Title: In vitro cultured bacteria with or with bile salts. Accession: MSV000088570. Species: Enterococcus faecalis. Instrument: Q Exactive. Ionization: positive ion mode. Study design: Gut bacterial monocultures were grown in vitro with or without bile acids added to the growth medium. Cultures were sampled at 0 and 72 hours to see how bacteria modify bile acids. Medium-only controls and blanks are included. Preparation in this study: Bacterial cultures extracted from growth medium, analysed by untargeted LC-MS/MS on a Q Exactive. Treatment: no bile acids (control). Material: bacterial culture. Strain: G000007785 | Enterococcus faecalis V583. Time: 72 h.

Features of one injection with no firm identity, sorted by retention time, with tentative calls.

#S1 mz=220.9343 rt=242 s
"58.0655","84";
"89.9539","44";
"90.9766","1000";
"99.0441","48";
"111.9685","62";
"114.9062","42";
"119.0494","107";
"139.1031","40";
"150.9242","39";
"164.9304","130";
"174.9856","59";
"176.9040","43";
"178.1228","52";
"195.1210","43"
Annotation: Reads as inorganic or metal-containing ion.

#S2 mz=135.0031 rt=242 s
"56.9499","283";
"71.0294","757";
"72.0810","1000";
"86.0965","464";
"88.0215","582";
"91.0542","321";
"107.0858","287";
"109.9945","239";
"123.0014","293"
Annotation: No confident formula. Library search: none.

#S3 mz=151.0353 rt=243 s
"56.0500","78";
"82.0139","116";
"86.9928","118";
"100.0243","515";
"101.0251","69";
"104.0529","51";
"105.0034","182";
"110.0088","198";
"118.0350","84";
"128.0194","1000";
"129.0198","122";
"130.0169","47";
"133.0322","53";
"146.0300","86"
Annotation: Reads as magnesium adduct ion (MgC5H7N2O2+).

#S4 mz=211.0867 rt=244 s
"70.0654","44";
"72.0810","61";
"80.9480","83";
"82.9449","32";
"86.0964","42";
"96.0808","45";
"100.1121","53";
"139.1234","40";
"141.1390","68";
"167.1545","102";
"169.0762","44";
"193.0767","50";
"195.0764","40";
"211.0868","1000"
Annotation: Best ion formula, uncertain: C13H11N2O+. This spectrum alone may not be enough to confirm it.

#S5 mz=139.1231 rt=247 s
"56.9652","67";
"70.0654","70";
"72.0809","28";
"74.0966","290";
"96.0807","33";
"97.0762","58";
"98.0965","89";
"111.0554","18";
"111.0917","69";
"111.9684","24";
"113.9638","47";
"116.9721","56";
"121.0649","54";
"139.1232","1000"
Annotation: Best ion formula, uncertain: C8H15N2+. This spectrum alone may not be enough to confirm it.
Fragment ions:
m/z 70.0654 C4H8N+ loss of C4H7N
m/z 72.0809 C4H10N+ loss of C4H5N
m/z 74.0966 C4H12N+ loss of C4H3N
m/z 96.0807 C6H10N+ loss of C2H5N
m/z 97.0762 C5H9N2+ loss of C3H6
m/z 98.0965 C6H12N+ loss of C2H3N
m/z 111.0917 C6H11N2+ loss of C2H4
m/z 139.1232 precursor

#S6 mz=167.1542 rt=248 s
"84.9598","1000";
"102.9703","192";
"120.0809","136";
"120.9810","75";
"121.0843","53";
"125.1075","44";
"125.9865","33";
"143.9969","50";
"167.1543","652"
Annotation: Best ion formula, uncertain: C10H19N2+. Possibly formed in the source. Some main peaks are unassigned, so the spectrum may be mixed.

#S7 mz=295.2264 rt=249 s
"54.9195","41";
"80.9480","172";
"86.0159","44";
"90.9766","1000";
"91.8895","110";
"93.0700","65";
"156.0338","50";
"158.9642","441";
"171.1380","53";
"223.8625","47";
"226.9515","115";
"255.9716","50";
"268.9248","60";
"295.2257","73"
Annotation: The ion is C18H31O3+. A better scan would help confirm this. Some main peaks are unassigned, so the spectrum may be mixed.

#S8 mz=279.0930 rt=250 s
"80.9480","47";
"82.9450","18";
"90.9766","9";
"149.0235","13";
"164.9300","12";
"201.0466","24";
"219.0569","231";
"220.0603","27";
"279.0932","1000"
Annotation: Best ion formula, uncertain: C18H16OP+.
